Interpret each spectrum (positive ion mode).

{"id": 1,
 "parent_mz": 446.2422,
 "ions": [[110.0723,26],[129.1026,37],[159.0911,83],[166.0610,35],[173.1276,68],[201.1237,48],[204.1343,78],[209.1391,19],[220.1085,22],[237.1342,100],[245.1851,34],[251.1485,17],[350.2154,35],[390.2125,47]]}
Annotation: Fragments with one fitting formula: 159.0911 C10H11N2+, 129.1026 C6H13N2O+. Formula: undetermined. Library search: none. Eluted at 4.0 min.

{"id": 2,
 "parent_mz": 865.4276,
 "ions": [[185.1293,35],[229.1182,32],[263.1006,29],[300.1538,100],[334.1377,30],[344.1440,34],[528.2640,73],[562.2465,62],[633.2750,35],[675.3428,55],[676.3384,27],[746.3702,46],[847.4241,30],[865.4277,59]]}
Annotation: Losses from the precursor: H2O to 847.4241. Formula: undetermined. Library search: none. Eluted at 4.0 min.

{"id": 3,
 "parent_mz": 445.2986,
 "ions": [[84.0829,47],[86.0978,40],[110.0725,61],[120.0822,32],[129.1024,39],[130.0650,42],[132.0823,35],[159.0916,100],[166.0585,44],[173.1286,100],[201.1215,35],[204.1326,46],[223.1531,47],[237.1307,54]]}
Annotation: C21H41N4O6+; most likely C21H40N4O6 as [M+H]+. No structure assigned. This scan alone may not settle the call. Estimated probability 0.87. Eluted at 4.0 min.
Peak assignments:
m/z 129.1024 C6H13N2O+
m/z 130.0650 C9H8N+
m/z 159.0916 C10H11N2+
m/z 173.1286 C8H17N2O2+
m/z 223.1531 C10H23O5+

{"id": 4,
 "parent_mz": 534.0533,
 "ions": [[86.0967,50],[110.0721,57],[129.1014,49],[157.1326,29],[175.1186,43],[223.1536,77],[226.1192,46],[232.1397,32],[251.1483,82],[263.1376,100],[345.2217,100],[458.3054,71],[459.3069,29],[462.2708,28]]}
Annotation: Fragments with one fitting formula: 86.0967 C5H12N+. Formula: undetermined. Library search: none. Eluted at 4.0 min.

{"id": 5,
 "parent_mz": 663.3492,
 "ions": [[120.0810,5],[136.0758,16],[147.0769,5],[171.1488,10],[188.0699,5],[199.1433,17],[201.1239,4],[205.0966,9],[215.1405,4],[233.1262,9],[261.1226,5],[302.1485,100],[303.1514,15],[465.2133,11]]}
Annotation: [M+H]+ of C35H46N6O7; probably Tynorphin, CC(C)C(N)C(=O)NC(C(=O)NC(Cc1ccc(O)cc1)C(=O)N1CCCC1C(=O)NC(Cc1c[nH]c2ccccc12)C(=O)O)C(C)C or a near isomer. Class: Polypeptides. Estimated probability 0.73. Eluted at 4.0 min.
Peak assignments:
m/z 120.0810 C8H10N+
m/z 136.0758 C8H10NO+
m/z 147.0769 C5H11N2O3+
m/z 171.1488 C9H19N2O+
m/z 188.0699 C11H10NO2+
m/z 199.1433 C10H19N2O2+
m/z 205.0966 C11H13N2O2+
m/z 261.1226 C14H17N2O3+
m/z 465.2133 C25H29N4O5+
Ranked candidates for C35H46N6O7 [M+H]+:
Tynorphin, CC(C)C(N)C(=O)NC(C(=O)NC(Cc1ccc(O)cc1)C(=O)N1CCCC1C(=O)NC(Cc1c[nH]c2ccccc12)C(=O)O)C(C)C: 73%
not listed: 27%

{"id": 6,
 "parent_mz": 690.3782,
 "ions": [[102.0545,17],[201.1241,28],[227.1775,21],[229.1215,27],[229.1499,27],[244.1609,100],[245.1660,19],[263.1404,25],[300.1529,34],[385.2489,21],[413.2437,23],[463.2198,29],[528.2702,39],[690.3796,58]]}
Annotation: Best ion formula, uncertain: C33H52N7O9+. Estimated probability 0.54. Eluted at 4.1 min.
Peak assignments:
m/z 102.0545 C4H8NO2+
m/z 201.1241 C9H17N2O3+
m/z 229.1215 C15H17O2+
m/z 263.1404 C17H17N3+•
m/z 385.2489 C23H33N2O3+
m/z 413.2437 C24H33N2O4+
m/z 528.2702 C28H38N3O7+
m/z 690.3796 C33H52N7O9+ (precursor)

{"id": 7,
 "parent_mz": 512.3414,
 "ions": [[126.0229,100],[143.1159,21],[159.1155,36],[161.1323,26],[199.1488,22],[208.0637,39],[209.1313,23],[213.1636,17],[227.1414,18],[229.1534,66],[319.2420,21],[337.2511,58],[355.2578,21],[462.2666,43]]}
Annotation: C25H46N5O6+; most likely C25H45N5O6 as [M+H]+. No structure assigned. This scan alone may not settle the call. Estimated probability 0.88. Eluted at 4.1 min.
Peak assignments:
m/z 161.1323 C12H17+
m/z 199.1488 C15H19+
m/z 208.0637 C13H8N2O+•
m/z 209.1313 C16H17+
m/z 213.1636 C16H21+
m/z 227.1414 C14H17N3+•
m/z 355.2578 C19H35N2O4+

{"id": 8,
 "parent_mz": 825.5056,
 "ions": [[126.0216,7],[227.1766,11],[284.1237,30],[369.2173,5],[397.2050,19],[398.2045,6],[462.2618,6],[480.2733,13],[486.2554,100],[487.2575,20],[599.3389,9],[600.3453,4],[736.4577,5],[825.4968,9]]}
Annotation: Best ion formula, uncertain: C39H69N8O11+. Estimated probability 0.76. Eluted at 4.2 min.
Peak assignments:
m/z 369.2173 C22H29N2O3+
m/z 480.2733 C26H40O8+•
m/z 486.2554 C21H36N5O8+
m/z 736.4577 C36H62N7O9+ (C3H7NO2 lost)

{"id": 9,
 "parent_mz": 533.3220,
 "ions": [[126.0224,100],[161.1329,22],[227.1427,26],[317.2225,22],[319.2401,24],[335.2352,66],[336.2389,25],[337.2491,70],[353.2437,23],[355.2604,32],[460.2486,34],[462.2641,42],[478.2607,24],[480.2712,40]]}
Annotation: [M+NH4]+ of C26H45NO7S; probably taurohyocholic acid, CC(CCC(=O)NCCS(=O)(=O)O)C1CCC2C3C(O)C(O)C4CC(O)CCC4(C)C3CCC12C or a near isomer. Class: Steroids and steroid derivatives. This scan alone may not settle the call. Estimated probability 0.72. Eluted at 4.3 min.
Peak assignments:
m/z 126.0224 C2H8NO3S+
m/z 161.1329 C12H17+
m/z 227.1427 C16H19O+
m/z 337.2491 C19H33N2O3+
m/z 353.2437 C19H33N2O4+
m/z 355.2604 C19H35N2O4+
m/z 460.2486 C23H40O7S+•
Ranked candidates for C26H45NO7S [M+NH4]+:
taurohyocholic acid, CC(CCC(=O)NCCS(=O)(=O)O)C1CCC2C3C(O)C(O)C4CC(O)CCC4(C)C3CCC12C: 36%
CC(CCC(=O)NCCS(=O)(=O)O)C1CCC2C3(O)CCC4CC(O)CCC4(C)C3CC(O)C12C: 16%
CC(CCC(=O)NCCS(=O)(=O)O)C1CCC2C3CC(O)C4CC(O)CCC4(C)C3CC(O)C12C: 5%
CC(CCC(=O)NCCS(=O)(=O)O)C1CCC2C3C(O)CC4CC(O)CCC4(C)C3(O)CCC12C: 4%
Taurocholic acid, CC(CCC(=O)NCCS(=O)(=O)O)C1CCC2C3C(O)CC4CC(O)CCC4(C)C3CC(O)C12C: 3%
not listed: 36%

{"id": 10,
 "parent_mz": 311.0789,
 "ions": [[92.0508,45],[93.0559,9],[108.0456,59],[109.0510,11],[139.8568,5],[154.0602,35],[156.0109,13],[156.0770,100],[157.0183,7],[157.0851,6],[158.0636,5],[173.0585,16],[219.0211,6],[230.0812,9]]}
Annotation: [M+H]+ of C12H14N4O4S, probably Sulfadimethoxine, COc1cc(NS(=O)(=O)c2ccc(N)cc2)nc(OC)n1. Estimated probability 0.77. Eluted at 4.3 min.
Peak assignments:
m/z 154.0602 C6H8N3O2+
m/z 156.0109 C6H6NO2S+
m/z 156.0770 C6H10N3O2+
m/z 157.0183 C4H5N4OS+
m/z 157.0851 C8H13O3+
m/z 158.0636 C7H12NOS+
m/z 173.0585 C9H7N3O+•
m/z 219.0211 C10H7N2O2S+ (C2H8N2O2 lost)
Ranked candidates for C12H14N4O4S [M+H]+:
Sulfadimethoxine, COc1cc(NS(=O)(=O)c2ccc(N)cc2)nc(OC)n1: 77%
Sulfadoxine, COc1ncnc(NS(=O)(=O)c2ccc(N)cc2)c1OC: 8%
sulphamoprine, COc1cc(OC)nc(NS(=O)(=O)c2ccc(N)cc2)n1: 7%
not listed: 8%

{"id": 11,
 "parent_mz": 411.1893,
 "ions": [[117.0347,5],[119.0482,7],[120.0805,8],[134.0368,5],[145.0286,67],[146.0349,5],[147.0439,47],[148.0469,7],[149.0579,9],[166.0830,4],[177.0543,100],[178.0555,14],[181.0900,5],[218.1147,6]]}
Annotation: [M+H]+ of C23H26N2O5, probably COc1cc(C=CC(=O)NCCCCNC(=O)C=Cc2ccc(O)cc2)ccc1O. Estimated probability 0.77. Eluted at 4.3 min.
Peak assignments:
m/z 119.0482 C8H7O+
m/z 120.0805 C8H10N+
m/z 145.0286 C9H5O2+
m/z 147.0439 C9H7O2+ coumaroyl acylium
m/z 177.0543 C10H9O3+ feruloyl acylium
Ranked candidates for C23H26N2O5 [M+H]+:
COc1cc(C=CC(=O)NCCCCNC(=O)C=Cc2ccc(O)cc2)ccc1O: 77%
not listed: 23%

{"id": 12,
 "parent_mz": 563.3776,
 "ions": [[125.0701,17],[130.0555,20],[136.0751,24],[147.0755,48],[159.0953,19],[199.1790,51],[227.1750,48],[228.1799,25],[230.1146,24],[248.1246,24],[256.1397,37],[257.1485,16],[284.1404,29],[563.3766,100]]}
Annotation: Ion formula C30H51N4O6+; adduct and structure open. This scan alone may not settle the call. Estimated probability 0.94. Eluted at 4.4 min.
Peak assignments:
m/z 125.0701 C6H9N2O+
m/z 136.0751 C8H10NO+
m/z 147.0755 C5H11N2O3+
m/z 227.1750 C12H23N2O2+
m/z 248.1246 C9H18N3O5+
m/z 257.1485 C12H21N2O4+
m/z 563.3766 C30H51N4O6+ (precursor)

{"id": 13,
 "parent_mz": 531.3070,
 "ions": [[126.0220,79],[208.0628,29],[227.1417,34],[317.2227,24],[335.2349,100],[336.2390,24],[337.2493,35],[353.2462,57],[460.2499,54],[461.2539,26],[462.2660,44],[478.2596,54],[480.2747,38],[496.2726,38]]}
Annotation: Best ion formula, uncertain: C26H47N2O7S+. Class: Steroids and steroid derivatives. Estimated probability 0.67. Eluted at 4.4 min.
Peak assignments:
m/z 126.0220 C2H8NO3S+
m/z 227.1417 C16H19O+
m/z 317.2227 C19H29N2O2+
m/z 337.2493 C19H33N2O3+
m/z 460.2499 C26H38NO4S+ (H9NO3 lost)
m/z 478.2596 C26H40NO5S+ (2 H2O + NH3 lost)
m/z 496.2726 C26H42NO6S+ (H2O + NH3 lost)
Ranked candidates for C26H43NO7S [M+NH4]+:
CC(CCC(=O)NCCS(=O)(=O)O)C1CCC2C3C(=O)C(O)C4CC(O)CCC4(C)C3CCC12C (in silico): 14%
not listed: 86%

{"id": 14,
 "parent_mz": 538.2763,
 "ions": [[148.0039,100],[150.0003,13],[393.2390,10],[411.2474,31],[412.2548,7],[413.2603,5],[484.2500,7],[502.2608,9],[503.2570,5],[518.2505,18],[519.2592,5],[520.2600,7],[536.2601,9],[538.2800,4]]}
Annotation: [M+Na]+ of C26H45NO7S; probably Taurocholic acid, CC(CCC(=O)NCCS(=O)(=O)O)C1CCC2C3C(O)CC4CC(O)CCC4(C)C3CC(O)C12C or a near isomer. Estimated probability 0.75. Eluted at 4.5 min.
Peak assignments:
m/z 148.0039 C2H7NNaO3S+
m/z 538.2800 C26H45NNaO7S+ (precursor)
Ranked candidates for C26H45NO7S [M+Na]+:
taurohyocholic acid, CC(CCC(=O)NCCS(=O)(=O)O)C1CCC2C3C(O)C(O)C4CC(O)CCC4(C)C3CCC12C: 16%
Taurocholic acid, CC(CCC(=O)NCCS(=O)(=O)O)C1CCC2C3C(O)CC4CC(O)CCC4(C)C3CC(O)C12C: 12%
CC(CCC(=O)NCCS(=O)(=O)O)C1CCC2C3CC(O)C4CC(O)CCC4(C)C3CC(O)C12C: 4%
CC(CCC(=O)NCCS(=O)(=O)O)C1CCC2C3C(O)CC4CC(O)CCC4(C)C3C(O)CC12C: 3%
not listed: 65%

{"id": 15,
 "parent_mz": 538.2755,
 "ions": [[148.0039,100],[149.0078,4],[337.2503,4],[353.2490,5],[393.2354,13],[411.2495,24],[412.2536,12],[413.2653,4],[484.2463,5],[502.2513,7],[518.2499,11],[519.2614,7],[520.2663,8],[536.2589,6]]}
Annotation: [M+Na]+ of C26H45NO7S; a weak lead is Taurocholic acid, CC(CCC(=O)NCCS(=O)(=O)O)C1CCC2C3C(O)CC4CC(O)CCC4(C)C3CC(O)C12C or something close to it. Estimated probability 0.70. Eluted at 4.5 min.
Peak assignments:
m/z 148.0039 C2H7NNaO3S+
m/z 337.2503 C22H34NaO+
m/z 412.2536 C22H38NO4S+
m/z 413.2653 C24H38NaO4+
Ranked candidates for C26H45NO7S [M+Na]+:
Taurocholic acid, CC(CCC(=O)NCCS(=O)(=O)O)C1CCC2C3C(O)CC4CC(O)CCC4(C)C3CC(O)C12C: 5%
taurohyocholic acid, CC(CCC(=O)NCCS(=O)(=O)O)C1CCC2C3C(O)C(O)C4CC(O)CCC4(C)C3CCC12C: 5%
CC(CCC(=O)NCCS(=O)(=O)O)C1CCC2C3CC(O)C4CC(O)CCC4(C)C3CC(O)C12C: 5%
CC(CCC(=O)NCCS(=O)(=O)O)C1CCC2C3(O)CCC4CC(O)CCC4(C)C3CC(O)C12C: 4%
not listed: 81%

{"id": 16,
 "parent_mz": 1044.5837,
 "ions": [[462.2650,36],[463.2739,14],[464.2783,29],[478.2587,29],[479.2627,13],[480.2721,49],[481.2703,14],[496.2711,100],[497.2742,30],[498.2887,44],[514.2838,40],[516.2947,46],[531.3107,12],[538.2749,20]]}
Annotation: Best ion formula, uncertain: C52H90N3O14S2+. Another ion of the same compound would help confirm this. Estimated probability 0.81. Eluted at 4.5 min.

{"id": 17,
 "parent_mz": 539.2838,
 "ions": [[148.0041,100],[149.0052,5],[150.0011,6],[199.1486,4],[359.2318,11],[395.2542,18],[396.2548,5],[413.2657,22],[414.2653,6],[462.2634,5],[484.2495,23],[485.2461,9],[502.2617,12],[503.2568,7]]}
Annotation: [M+Na]+ of C26H45NO7S; probably Taurocholic acid, CC(CCC(=O)NCCS(=O)(=O)O)C1CCC2C3C(O)CC4CC(O)CCC4(C)C3CC(O)C12C or a near isomer. What was isolated is the M+1 isotope of that ion. Estimated probability 0.76. Eluted at 4.6 min.

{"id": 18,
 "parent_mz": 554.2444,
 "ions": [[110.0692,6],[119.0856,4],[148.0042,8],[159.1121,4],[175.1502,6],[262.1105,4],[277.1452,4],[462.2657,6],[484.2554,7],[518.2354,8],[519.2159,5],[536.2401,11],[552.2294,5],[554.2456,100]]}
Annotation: Fragments with one fitting formula: 119.0856 C9H11+. Formula: undetermined. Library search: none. Eluted at 4.6 min.

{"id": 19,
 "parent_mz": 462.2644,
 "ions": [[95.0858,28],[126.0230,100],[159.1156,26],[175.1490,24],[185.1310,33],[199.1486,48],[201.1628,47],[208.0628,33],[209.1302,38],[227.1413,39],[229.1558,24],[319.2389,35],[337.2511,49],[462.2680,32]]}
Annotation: Best ion formula, uncertain: C26H40NO4S+. Estimated probability 0.64. Eluted at 4.6 min.
Peak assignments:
m/z 95.0858 C7H11+
m/z 175.1490 C13H19+
m/z 199.1486 C15H19+
m/z 201.1628 C15H21+
m/z 208.0628 C7H14NO4S+
m/z 337.2511 C24H33O+
m/z 462.2680 C26H40NO4S+ (precursor)

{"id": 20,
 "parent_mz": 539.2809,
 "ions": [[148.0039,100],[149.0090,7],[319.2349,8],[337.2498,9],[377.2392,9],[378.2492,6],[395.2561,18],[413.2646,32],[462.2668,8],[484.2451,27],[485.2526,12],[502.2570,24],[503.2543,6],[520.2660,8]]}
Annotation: [M+Na]+ of C26H45NO7S; a weak lead is Taurocholic acid, CC(CCC(=O)NCCS(=O)(=O)O)C1CCC2C3C(O)CC4CC(O)CCC4(C)C3CC(O)C12C or something close to it. What was isolated is the M+1 isotope of that ion. Estimated probability 0.61. Eluted at 4.6 min.

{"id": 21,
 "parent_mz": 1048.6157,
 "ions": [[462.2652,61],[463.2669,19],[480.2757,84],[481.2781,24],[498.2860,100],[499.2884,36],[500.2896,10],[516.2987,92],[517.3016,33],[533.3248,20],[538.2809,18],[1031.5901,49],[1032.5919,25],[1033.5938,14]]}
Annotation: Best ion formula, uncertain: C52H94N3O14S2+. Another ion of the same compound would help confirm this. Estimated probability 0.83. Eluted at 4.6 min.
Peak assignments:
m/z 1031.5901 C52H91N2O14S2+ (NH3 lost)
m/z 1032.5919 C52H92N2O14S2+•

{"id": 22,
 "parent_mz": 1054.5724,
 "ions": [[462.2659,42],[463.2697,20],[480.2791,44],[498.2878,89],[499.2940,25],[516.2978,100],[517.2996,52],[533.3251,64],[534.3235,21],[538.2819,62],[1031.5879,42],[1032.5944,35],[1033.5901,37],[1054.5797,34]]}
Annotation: Best ion formula, uncertain: C52H90N2NaO14S2+. What was isolated is the M+1 isotope of that ion. Estimated probability 0.87. Eluted at 4.7 min.

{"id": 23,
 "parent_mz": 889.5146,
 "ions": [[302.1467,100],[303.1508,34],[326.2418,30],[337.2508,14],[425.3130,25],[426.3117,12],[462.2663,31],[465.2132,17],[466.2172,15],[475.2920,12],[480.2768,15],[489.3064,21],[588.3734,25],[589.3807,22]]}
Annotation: [M+H]+ of C47H68N8O9; a weak lead is CC(C)CC(N)C(=O)NC(CC(C)C)C(=O)NC(C(=O)NC(C(=O)NC(Cc1ccc(O)cc1)C(=O)N1CCCC1C(=O)NC(Cc1c[nH]c2ccccc12)C(=O)O)C(C)C)C(C)C or something close to it. Class: Polypeptides. Estimated probability 0.62. Eluted at 4.7 min.
Peak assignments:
m/z 302.1467 C11H20N5O5+
m/z 426.3117 C26H40N3O2+
Ranked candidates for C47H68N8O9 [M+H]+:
CC(C)CC(N)C(=O)NC(CC(C)C)C(=O)NC(C(=O)NC(C(=O)NC(Cc1ccc(O)cc1)C(=O)N1CCCC1C(=O)NC(Cc1c[nH]c2ccccc12)C(=O)O)C(C)C)C(C)C: 62%
not listed: 38%

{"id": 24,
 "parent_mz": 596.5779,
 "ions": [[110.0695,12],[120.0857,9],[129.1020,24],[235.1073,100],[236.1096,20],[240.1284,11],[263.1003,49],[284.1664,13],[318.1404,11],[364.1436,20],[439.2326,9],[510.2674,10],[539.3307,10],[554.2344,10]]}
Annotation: Formula: undetermined. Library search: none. Eluted at 4.8 min.

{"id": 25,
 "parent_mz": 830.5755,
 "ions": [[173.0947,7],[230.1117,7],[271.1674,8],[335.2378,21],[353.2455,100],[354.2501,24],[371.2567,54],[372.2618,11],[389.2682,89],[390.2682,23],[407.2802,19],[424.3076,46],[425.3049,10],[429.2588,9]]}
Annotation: Best ion formula, uncertain: C48H80NO10+. Another ion of the same compound would help confirm this. Estimated probability 0.66. Eluted at 5.1 min.
Peak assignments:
m/z 335.2378 C24H31O+
m/z 353.2455 C24H33O2+
m/z 371.2567 C24H35O3+
m/z 389.2682 C24H37O4+
m/z 407.2802 C24H39O5+
m/z 424.3076 C24H42NO5+
m/z 425.3049 C28H41O3+
m/z 429.2588 C33H33+

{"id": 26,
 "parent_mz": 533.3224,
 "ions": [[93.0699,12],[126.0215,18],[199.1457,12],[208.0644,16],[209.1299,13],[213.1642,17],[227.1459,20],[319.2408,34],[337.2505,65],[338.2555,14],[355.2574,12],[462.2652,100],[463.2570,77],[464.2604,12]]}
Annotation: [M+NH4]+ of C26H45NO7S; probably Taurocholic acid, CC(CCC(=O)NCCS(=O)(=O)O)C1CCC2C3C(O)CC4CC(O)CCC4(C)C3CC(O)C12C or a near isomer. Estimated probability 0.84. Eluted at 5.1 min.
Peak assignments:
m/z 93.0699 C7H9+
m/z 126.0215 C2H8NO3S+
m/z 208.0644 C7H14NO4S+
m/z 213.1642 C16H21+
m/z 227.1459 C13H23OS+
m/z 355.2574 C19H35N2O4+
m/z 462.2652 C26H40NO4S+ (H9NO3 lost)
Ranked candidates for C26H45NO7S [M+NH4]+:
CC(CCC(=O)NCCS(=O)(=O)O)C1CCC2C3(O)CCC4CC(O)CCC4(C)C3CC(O)C12C: 7%
Taurocholic acid, CC(CCC(=O)NCCS(=O)(=O)O)C1CCC2C3C(O)CC4CC(O)CCC4(C)C3CC(O)C12C: 6%
CC(CCC(=O)NCCS(=O)(=O)O)C1CCC2C3CC(O)C4CC(O)CCC4(C)C3CC(O)C12C: 4%
not listed: 83%

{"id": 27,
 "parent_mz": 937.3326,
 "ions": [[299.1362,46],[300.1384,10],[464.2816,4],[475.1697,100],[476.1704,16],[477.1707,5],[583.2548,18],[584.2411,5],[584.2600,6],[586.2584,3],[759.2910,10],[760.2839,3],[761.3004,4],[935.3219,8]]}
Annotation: [M+H]+ of C45H52N4O18; a weak lead is Bilirubin diglucuronide, C=CC1=C(C)C(=Cc2[nH]c(Cc3[nH]c(C=C4NC(=O)C(C)=C4C=C)c(C)c3CCC(=O)OC3OC(C(=O)O)C(O)C(O)C3O)c(CCC(=O)OC3OC(C(=O)O)C(O)C(O)C3O)c2C)NC1=O or something close to it. Estimated probability 0.52. Eluted at 5.2 min.
Ranked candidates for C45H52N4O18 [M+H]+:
Bilirubin diglucuronide, C=CC1=C(C)C(=Cc2[nH]c(Cc3[nH]c(C=C4NC(=O)C(C)=C4C=C)c(C)c3CCC(=O)OC3OC(C(=O)O)C(O)C(O)C3O)c(CCC(=O)OC3OC(C(=O)O)C(O)C(O)C3O)c2C)NC1=O: 30%
C=CC1=C(C)C(OC(=O)C2OC(O)C(O)C(O)C2O)=NC1=Cc1[nH]c(Cc2[nH]c(C=C3N=C(OC(=O)C4OC(O)C(O)C(O)C4O)C(C=C)=C3C)c(C)c2CCC(=O)O)c(CCC(=O)O)c1C: 4%
not listed: 66%

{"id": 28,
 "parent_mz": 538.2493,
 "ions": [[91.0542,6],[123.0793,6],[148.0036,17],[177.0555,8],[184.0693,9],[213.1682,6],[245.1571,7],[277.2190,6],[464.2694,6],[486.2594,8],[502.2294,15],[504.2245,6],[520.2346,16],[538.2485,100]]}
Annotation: Losses from the precursor: 2 H2O to 502.2294. Fragments with one fitting formula: 91.0542 C7H7+. Formula: undetermined. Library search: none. Eluted at 5.3 min.

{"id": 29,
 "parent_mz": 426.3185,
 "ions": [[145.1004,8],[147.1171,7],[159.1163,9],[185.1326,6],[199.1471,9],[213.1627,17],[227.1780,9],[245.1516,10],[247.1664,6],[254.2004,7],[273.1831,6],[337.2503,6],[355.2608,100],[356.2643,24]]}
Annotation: Ion formula C24H44NO5+; adduct and structure open. This scan alone may not settle the call. Eluted at 5.4 min.

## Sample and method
Species: Mus musculus
Mass spectrometer: maXis 4G
Study design: Mice were gavaged with vehicle or bile acids (glycocholic, taurocholic, a mix of novel phenylalanocholic, leucocholic and tyrosocholic acids, and PLT). Feces, blood and gut and liver tissues were sampled to follow bile acid metabolism and distribution.
Material: jejunum
Treatment: vehicle
Extract: methanol-water (7:3)
Project: Bile acids gavage experiment
Accession: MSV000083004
